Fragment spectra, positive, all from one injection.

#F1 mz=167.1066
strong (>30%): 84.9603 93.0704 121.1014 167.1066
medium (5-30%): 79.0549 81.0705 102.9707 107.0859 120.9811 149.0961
Ion C10H15O2+, likely [M+H]+ of C10H14O2; structure open. Retention time: 564 s.
Peak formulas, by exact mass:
- 79.0549 C6H7+ (C4H8O2 lost)
- 81.0705 C6H9+ (C4H6O2 lost)
- 93.0704 C7H9+ (C3H6O2 lost)
- 107.0859 C8H11+ (C2H4O2 lost)
- 121.1014 C9H13+ (CH2O2 lost)
- 149.0961 C10H13O+ (H2O lost)
- 167.1066 C10H15O2+ (precursor)
Structure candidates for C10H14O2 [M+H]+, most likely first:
- 20% Perillic acid, C=C(C)C1CC=C(C(=O)O)CC1
- 6% myrtenic acid, CC1(C)C2CC=C(C(=O)O)C1C2
- 74% not listed

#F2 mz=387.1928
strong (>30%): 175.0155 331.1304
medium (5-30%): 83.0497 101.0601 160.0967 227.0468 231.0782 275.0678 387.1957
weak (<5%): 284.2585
Ion formula probably C21H27N2O5+. This scan alone may not settle the call. Retention time: 569 s.
Peak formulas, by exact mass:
- 83.0497 C5H7O+
- 101.0601 C5H9O2+
- 160.0967 C7H14NO3+
- 331.1304 C17H19N2O5+ (C4H8 lost)
- 387.1957 C21H27N2O5+ (precursor)

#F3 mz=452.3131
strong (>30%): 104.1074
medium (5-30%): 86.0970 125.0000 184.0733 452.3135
A weak lead: LPC O-14:1, C22H46NO6P, [M+H]+. Retention time: 572 s.
Peak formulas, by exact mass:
- 86.0970 C5H12N+
- 104.1074 C5H14NO+
- 125.0000 C2H6O4P+
- 184.0733 C5H15NO4P+
- 452.3135 C22H47NO6P+ (precursor)

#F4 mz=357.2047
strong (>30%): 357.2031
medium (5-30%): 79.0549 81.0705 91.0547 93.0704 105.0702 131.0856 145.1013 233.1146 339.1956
Ion formula probably C20H30NaO4+. This ion alone may not settle the call. Retention time: 578 s.
Peak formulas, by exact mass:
- 79.0549 C6H7+
- 81.0705 C6H9+
- 91.0547 C7H7+
- 93.0704 C7H9+
- 105.0702 C8H9+
- 131.0856 C10H11+
- 145.1013 C11H13+
- 233.1146 C12H18NaO3+
- 357.2031 C20H30NaO4+ (precursor)

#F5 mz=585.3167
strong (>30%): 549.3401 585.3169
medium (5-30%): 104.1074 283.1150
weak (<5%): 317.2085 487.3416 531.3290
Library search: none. Formula: undetermined. Mass differences fit HCl to 549.3401. By mass alone: 104.1074 C5H14NO+. Retention time: 581 s.

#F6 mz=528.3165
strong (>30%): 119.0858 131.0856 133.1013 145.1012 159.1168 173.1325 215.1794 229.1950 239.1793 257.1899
Ion formula probably C27H46NO9+. Retention time: 583 s.
Peak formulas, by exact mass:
- 119.0858 C9H11+
- 131.0856 C10H11+
- 133.1013 C10H13+
- 145.1012 C11H13+
- 159.1168 C12H15+
- 173.1325 C13H17+
- 215.1794 C16H23+
- 229.1950 C17H25+
- 239.1793 C18H23+
- 257.1899 C18H25O+

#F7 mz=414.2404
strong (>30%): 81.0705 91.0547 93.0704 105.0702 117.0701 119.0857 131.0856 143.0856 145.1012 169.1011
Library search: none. Ranked ion formulas (unconfirmed): C21H37NO5P+, score 0.25. By mass alone: 169.1011 C13H13+, 145.1012 C11H13+, 143.0856 C11H11+, 131.0856 C10H11+, 119.0857 C9H11+, 117.0701 C9H9+, 105.0702 C8H9+, 93.0704 C7H9+, 91.0547 C7H7+, 81.0705 C6H9+. Possible markers: 91.0547 (benzyl or tropylium). Retention time: 586 s.

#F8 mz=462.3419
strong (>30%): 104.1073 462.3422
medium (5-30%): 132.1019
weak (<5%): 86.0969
[M+H]+ of C24H47NO7; a weak lead is LDGCC 14:0, CCCCCCCCCCCCCC(=O)OCC(O)COC(OCC[N+](C)(C)C)C(=O)[O-] or something close to it. Retention time: 591 s.
Peak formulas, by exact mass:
- 104.1073 C5H14NO+
- 132.1019 C6H14NO2+
- 462.3422 C24H48NO7+ (precursor)
Structure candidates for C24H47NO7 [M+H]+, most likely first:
- 63% LDGCC 14:0, CCCCCCCCCCCCCC(=O)OCC(O)COC(OCC[N+](C)(C)C)C(=O)[O-]
- 37% not listed

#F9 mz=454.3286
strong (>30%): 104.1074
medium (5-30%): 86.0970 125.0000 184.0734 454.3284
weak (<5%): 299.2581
Likely the lipid LPC O-14:0 (C22H48NO6P, [M+H]+). Retention time: 592 s.
Peak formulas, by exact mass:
- 86.0970 C5H12N+
- 104.1074 C5H14NO+
- 125.0000 C2H6O4P+
- 184.0734 C5H15NO4P+
- 454.3284 C22H49NO6P+ (precursor)

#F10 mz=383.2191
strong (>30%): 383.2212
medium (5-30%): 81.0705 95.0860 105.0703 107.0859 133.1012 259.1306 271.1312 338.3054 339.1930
Ion C22H32NaO4+, likely [M+Na]+ of C22H32O4; structure open. This ion alone may not settle the call. Retention time: 595 s.
Peak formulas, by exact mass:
- 81.0705 C6H9+
- 95.0860 C7H11+
- 105.0703 C8H9+
- 107.0859 C8H11+
- 133.1012 C10H13+
- 259.1306 C14H20NaO3+
- 271.1312 C15H20NaO3+
- 339.1930 C20H28NaO3+ (C2H4O lost)
- 383.2212 C22H32NaO4+ (precursor)

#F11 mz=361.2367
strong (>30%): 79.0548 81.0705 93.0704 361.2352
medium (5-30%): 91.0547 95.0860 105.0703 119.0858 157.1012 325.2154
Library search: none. Ranked ion formulas (unconfirmed): C22H33O4+, score 0.90. Assuming C22H33O4+: fragment formulas: 325.2154 C22H29O2+, 157.1012 C12H13+, 119.0858 C9H11+, 105.0703 C8H9+, 95.0860 C7H11+, 93.0704 C7H9+, 91.0547 C7H7+, 81.0705 C6H9+, 79.0548 C6H7+. Mass differences fit 2 H2O to 325.2154. Retention time: 599 s.

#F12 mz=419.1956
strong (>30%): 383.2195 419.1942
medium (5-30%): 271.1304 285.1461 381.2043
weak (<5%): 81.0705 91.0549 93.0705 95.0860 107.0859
Ion C22H33ClNaO4+, likely [M+Na]+ of C22H33ClO4; structure open. Retention time: 600 s.
Peak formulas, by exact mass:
- 91.0549 C7H7+
- 93.0705 C7H9+
- 107.0859 C8H11+
- 271.1304 C15H20NaO3+
- 285.1461 C16H22NaO3+
- 383.2195 C22H32NaO4+ (HCl lost)
- 419.1942 C22H33ClNaO4+ (precursor)

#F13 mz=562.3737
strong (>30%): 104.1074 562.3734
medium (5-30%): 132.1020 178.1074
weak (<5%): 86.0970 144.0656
Ion formula probably C32H52NO7+. Retention time: 601 s.
Peak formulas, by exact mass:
- 86.0970 C5H12N+
- 104.1074 C5H14NO+
- 132.1020 C6H14NO2+
- 144.0656 C6H10NO3+
- 178.1074 C7H16NO4+
- 562.3734 C32H52NO7+ (precursor)

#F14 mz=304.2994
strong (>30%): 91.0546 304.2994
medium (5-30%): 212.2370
Benzododecinium, CCCCCCCCCCCC[N+](C)(C)Cc1ccccc1 or a close isomer (C21H38N, [M]+). Retention time: 603 s.
Peak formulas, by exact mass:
- 91.0546 C7H7+
- 212.2370 C14H30N+ (C7H8 lost)
- 304.2994 C21H38N+ (precursor)
Structure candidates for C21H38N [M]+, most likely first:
- 97% Benzododecinium, CCCCCCCCCCCC[N+](C)(C)Cc1ccccc1
- 3% not listed

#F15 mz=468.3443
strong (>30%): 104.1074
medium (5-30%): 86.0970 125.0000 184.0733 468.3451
Likely the lipid LPC O-15:0 (C23H50NO6P, [M+H]+). Retention time: 607 s.
Peak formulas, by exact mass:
- 86.0970 C5H12N+
- 104.1074 C5H14NO+
- 125.0000 C2H6O4P+
- 184.0733 C5H15NO4P+
- 468.3451 C23H51NO6P+ (precursor)

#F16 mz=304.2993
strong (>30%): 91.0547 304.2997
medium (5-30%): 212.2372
Benzododecinium, CCCCCCCCCCCC[N+](C)(C)Cc1ccccc1 or a close isomer (C21H38N, [M]+). Likely class: Benzene and substituted derivatives. Retention time: 609 s.
Peak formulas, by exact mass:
- 91.0547 C7H7+
- 212.2372 C14H30N+ (C7H8 lost)
- 304.2997 C21H38N+ (precursor)
Structure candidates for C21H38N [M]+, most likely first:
- 97% Benzododecinium, CCCCCCCCCCCC[N+](C)(C)Cc1ccccc1
- 3% not listed

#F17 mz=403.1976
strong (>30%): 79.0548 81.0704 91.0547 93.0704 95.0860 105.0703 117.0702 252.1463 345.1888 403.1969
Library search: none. Formula: undetermined. By mass alone: 117.0702 C9H9+, 105.0703 C8H9+, 95.0860 C7H11+, 93.0704 C7H9+, 91.0547 C7H7+, 81.0704 C6H9+, 79.0548 C6H7+. Possible markers: 91.0547 (benzyl or tropylium). Retention time: 611 s.

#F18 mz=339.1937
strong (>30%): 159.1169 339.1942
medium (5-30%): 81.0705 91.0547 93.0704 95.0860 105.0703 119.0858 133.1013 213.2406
Ion formula probably C22H27O3+. This scan alone may not settle the call. Retention time: 612 s.
Peak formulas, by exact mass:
- 81.0705 C6H9+
- 91.0547 C7H7+
- 93.0704 C7H9+
- 95.0860 C7H11+
- 105.0703 C8H9+
- 119.0858 C9H11+
- 133.1013 C10H13+
- 159.1169 C12H15+
- 339.1942 C22H27O3+ (precursor)

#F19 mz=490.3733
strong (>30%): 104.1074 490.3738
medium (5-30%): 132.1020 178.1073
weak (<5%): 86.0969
[M+H]+ of C26H51NO7; probably LDGCC 16:0, CCCCCCCCCCCCCCCC(=O)OCC(O)COC(OCC[N+](C)(C)C)C(=O)[O-] or a near isomer. Retention time: 614 s.
Peak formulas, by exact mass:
- 86.0969 C5H12N+
- 104.1074 C5H14NO+
- 132.1020 C6H14NO2+
- 178.1073 C7H16NO4+
- 490.3738 C26H52NO7+ (precursor)
Structure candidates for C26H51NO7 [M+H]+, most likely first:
- 84% LDGCC 16:0, CCCCCCCCCCCCCCCC(=O)OCC(O)COC(OCC[N+](C)(C)C)C(=O)[O-]
- 16% not listed

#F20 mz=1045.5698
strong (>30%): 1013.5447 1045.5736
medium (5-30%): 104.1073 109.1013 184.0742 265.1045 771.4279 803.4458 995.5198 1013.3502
Ion C54H86NaO18+, likely [M+Na]+ of C54H86O18; structure open. This ion alone may not settle the call. Retention time: 615 s.
Peak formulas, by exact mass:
- 109.1013 C8H13+
- 265.1045 C12H18NaO5+
- 771.4279 C41H64NaO12+
- 803.4458 C40H67O16+
- 1013.5447 C53H82NaO17+ (CH4O lost)
- 1045.5736 C54H86NaO18+ (precursor)

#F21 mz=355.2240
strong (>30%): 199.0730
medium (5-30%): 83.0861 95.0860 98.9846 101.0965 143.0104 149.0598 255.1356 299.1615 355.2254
Ion C16H36O6P+, likely [M+H]+ of C16H35O6P; structure open. Retention time: 618 s.
Peak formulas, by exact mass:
- 83.0861 C6H11+
- 95.0860 C7H11+
- 98.9846 H4O4P+
- 101.0965 C6H13O+
- 143.0104 C2H8O5P+
- 149.0598 C9H9O2+
- 199.0730 C6H16O5P+
- 255.1356 C10H24O5P+
- 299.1615 C12H28O6P+ (C4H8 lost)
- 355.2254 C16H36O6P+ (precursor)
Structure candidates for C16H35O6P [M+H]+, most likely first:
- 21% CCCCOCCOP(=O)(OCCCC)OCCOCCCC (in silico)
- 79% not listed

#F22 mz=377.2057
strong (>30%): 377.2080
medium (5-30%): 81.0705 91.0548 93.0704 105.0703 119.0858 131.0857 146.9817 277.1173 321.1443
Ion C16H35NaO6P+, likely [M+Na]+ of C16H35O6P; structure open. This ion alone may not settle the call. Retention time: 619 s.
Peak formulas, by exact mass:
- 81.0705 C6H9+
- 91.0548 C7H7+
- 93.0704 C7H9+
- 105.0703 C8H9+
- 119.0858 C9H11+
- 131.0857 C10H11+
- 146.9817 C2H5NaO4P+
- 277.1173 C10H23NaO5P+
- 321.1443 C12H27NaO6P+ (C4H8 lost)
- 377.2080 C16H35NaO6P+ (precursor)

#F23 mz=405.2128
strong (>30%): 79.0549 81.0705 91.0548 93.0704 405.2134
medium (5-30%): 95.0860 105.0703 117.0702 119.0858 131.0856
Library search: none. Ranked ion formulas (unconfirmed): C19H33O9+, score 0.43. By mass alone: 131.0856 C10H11+, 119.0858 C9H11+, 117.0702 C9H9+, 105.0703 C8H9+, 95.0860 C7H11+, 93.0704 C7H9+, 91.0548 C7H7+, 81.0705 C6H9+, 79.0549 C6H7+. Possible markers: 91.0548 (benzyl or tropylium). Retention time: 620 s.

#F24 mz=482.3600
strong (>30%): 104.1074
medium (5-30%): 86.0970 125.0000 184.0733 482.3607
Likely the lipid LPC O-16:0 (C24H52NO6P, [M+H]+). Retention time: 620 s.
Peak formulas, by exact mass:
- 86.0970 C5H12N+
- 104.1074 C5H14NO+
- 125.0000 C2H6O4P+
- 184.0733 C5H15NO4P+
- 482.3607 C24H53NO6P+ (precursor)

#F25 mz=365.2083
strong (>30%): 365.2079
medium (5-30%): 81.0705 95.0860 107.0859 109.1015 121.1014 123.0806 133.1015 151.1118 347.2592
Ion C22H30NaO3+, likely [M+Na]+ of C22H30O3; structure open. This ion alone may not settle the call. Retention time: 621 s.
Peak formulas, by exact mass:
- 81.0705 C6H9+
- 95.0860 C7H11+
- 107.0859 C8H11+
- 109.1015 C8H13+
- 121.1014 C9H13+
- 123.0806 C8H11O+
- 133.1015 C10H13+
- 151.1118 C10H15O+
- 365.2079 C22H30NaO3+ (precursor)

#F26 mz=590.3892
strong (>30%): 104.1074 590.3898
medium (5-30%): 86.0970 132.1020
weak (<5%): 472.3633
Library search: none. Ranked ion formulas (unconfirmed): C30H56NO10+, score 0.80. Assuming C30H56NO10+: fragment formulas: 472.3633 C26H50NO6+, 132.1020 C6H14NO2+, 104.1074 C5H14NO+, 86.0970 C5H12N+. Retention time: 623 s.

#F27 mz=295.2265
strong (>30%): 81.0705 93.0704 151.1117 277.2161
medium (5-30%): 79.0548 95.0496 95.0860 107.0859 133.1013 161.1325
A weak lead: FA 18:3;O, C18H30O3, [M+H]+. Retention time: 625 s.
Peak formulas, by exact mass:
- 79.0548 C6H7+
- 81.0705 C6H9+
- 93.0704 C7H9+
- 95.0496 C6H7O+
- 95.0860 C7H11+
- 107.0859 C8H11+
- 133.1013 C10H13+
- 151.1117 C10H15O+
- 161.1325 C12H17+
- 277.2161 C18H29O2+ (H2O lost)

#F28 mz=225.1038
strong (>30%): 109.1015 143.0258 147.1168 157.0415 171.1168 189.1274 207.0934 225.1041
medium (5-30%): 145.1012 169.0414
Ion C13H18ClO+, likely [M+H]+ of C13H17ClO; structure open. Retention time: 625 s.
Peak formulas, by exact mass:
- 109.1015 C8H13+
- 143.0258 C7H8ClO+ (C6H10 lost)
- 145.1012 C11H13+ (C2H5ClO lost)
- 147.1168 C11H15+ (C2H3ClO lost)
- 157.0415 C8H10ClO+ (C5H8 lost)
- 169.0414 C9H10ClO+ (C4H8 lost)
- 171.1168 C13H15+ (H3ClO lost)
- 189.1274 C13H17O+ (HCl lost)
- 207.0934 C13H16Cl+ (H2O lost)
- 225.1041 C13H18ClO+ (precursor)

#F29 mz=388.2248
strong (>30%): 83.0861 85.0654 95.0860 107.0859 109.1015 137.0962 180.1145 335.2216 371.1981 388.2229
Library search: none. Ranked ion formulas (unconfirmed): C19H35NO5P+, score 0.11. Mass differences fit NH3 to 371.1981. By mass alone: 137.0962 C9H13O+, 109.1015 C8H13+, 107.0859 C8H11+, 95.0860 C7H11+, 85.0654 C5H9O+, 83.0861 C6H11+. Retention time: 627 s.

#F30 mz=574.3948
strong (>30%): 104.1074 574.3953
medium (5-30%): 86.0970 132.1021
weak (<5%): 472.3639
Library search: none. Ranked ion formulas (unconfirmed): C30H56NO9+, score 0.80. Assuming C30H56NO9+: fragments: 132.1021 C6H14NO2+, 104.1074 C5H14NO+, 86.0970 C5H12N+. Retention time: 631 s.

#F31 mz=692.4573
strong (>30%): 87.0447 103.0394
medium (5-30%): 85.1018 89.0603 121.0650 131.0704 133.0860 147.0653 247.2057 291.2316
[M+NH4]+ of C35H62O12; a weak lead is CCCCCCCCCc1ccc(OCCOCCOCCOCCOCCOCCOCCOCCOCCOCC(=O)O)cc1 or something close to it. Retention time: 634 s.
Peak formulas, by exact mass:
- 85.1018 C6H13+
- 87.0447 C4H7O2+
- 89.0603 C4H9O2+
- 103.0394 C4H7O3+
- 121.0650 C8H9O+
- 131.0704 C6H11O3+
- 133.0860 C6H13O3+
- 147.0653 C6H11O4+
- 247.2057 C17H27O+
- 291.2316 C19H31O2+
Structure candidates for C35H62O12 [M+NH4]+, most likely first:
- 27% CCCCCCCCCc1ccc(OCCOCCOCCOCCOCCOCCOCCOCCOCCOCC(=O)O)cc1
- 3% CCC(C)CCC(CC)c1ccc(OCCOCCOCCOCCOCCOCCOCCOCCOCCOCC(=O)O)cc1
- 70% not listed

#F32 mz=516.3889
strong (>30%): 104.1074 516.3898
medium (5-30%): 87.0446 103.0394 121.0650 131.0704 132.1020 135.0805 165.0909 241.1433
[M+H]+ of C28H53NO7; probably LDGCC 18:1, CCCCCCCCC=CCCCCCCCC(=O)OCC(O)COC(OCC[N+](C)(C)C)C(=O)[O-] or a near isomer. Retention time: 635 s.
Peak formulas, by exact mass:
- 87.0446 C4H7O2+
- 103.0394 C4H7O3+
- 104.1074 C5H14NO+
- 121.0650 C8H9O+
- 131.0704 C6H11O3+
- 132.1020 C6H14NO2+
- 135.0805 C9H11O+
- 165.0909 C10H13O2+
- 241.1433 C13H21O4+
- 516.3898 C28H54NO7+ (precursor)
Structure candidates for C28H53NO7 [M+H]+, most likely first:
- 18% LDGCC 18:1, CCCCCCCCC=CCCCCCCCC(=O)OCC(O)COC(OCC[N+](C)(C)C)C(=O)[O-]
- 82% not listed

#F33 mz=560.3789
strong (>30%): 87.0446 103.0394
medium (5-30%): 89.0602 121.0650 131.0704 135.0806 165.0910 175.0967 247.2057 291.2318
[M+NH4]+ of C29H50O9; a weak lead is CCCCCCCCCc1ccc(OCCOCCOCCOCCOCCOCCOCC(=O)O)cc1 or something close to it. Retention time: 636 s.
Peak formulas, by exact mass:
- 87.0446 C4H7O2+
- 89.0602 C4H9O2+
- 103.0394 C4H7O3+
- 121.0650 C8H9O+
- 131.0704 C6H11O3+
- 135.0806 C9H11O+
- 165.0910 C10H13O2+
- 175.0967 C8H15O4+
- 247.2057 C17H27O+
- 291.2318 C19H31O2+
Structure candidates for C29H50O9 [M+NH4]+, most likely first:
- 36% CCCCCCCCCc1ccc(OCCOCCOCCOCCOCCOCCOCC(=O)O)cc1
- 8% CCC(C)CCC(CC)c1ccc(OCCOCCOCCOCCOCCOCCOCC(=O)O)cc1
- 56% not listed

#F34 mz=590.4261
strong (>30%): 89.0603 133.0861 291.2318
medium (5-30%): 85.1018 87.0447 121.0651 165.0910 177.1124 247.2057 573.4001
[M+NH4]+ of C31H56O9; a weak lead is CCCCCCCCCc1ccc(OCCOCCOCCOCCOCCOCCOCCOCCO)cc1 or something close to it. Retention time: 637 s.
Peak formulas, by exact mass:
- 85.1018 C6H13+
- 87.0447 C4H7O2+
- 121.0651 C8H9O+
- 165.0910 C10H13O2+
- 247.2057 C17H27O+
- 291.2318 C19H31O2+
- 573.4001 C31H57O9+ (NH3 lost)
Structure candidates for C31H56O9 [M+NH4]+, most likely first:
- 30% CCCCCCCCCc1ccc(OCCOCCOCCOCCOCCOCCOCCOCCO)cc1
- 20% CCCCCCC(C)(C)c1ccc(OCCOCCOCCOCCOCCOCCOCCOCCO)cc1
- 50% not listed

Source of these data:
Organism listed for the study: Lingulodinium
Acquired on: Q Exactive
Run details: material: seawater dissolved organic matter (PPL extracted); setting: coastal pier, red tide bloom; method: positive mode
Dataset: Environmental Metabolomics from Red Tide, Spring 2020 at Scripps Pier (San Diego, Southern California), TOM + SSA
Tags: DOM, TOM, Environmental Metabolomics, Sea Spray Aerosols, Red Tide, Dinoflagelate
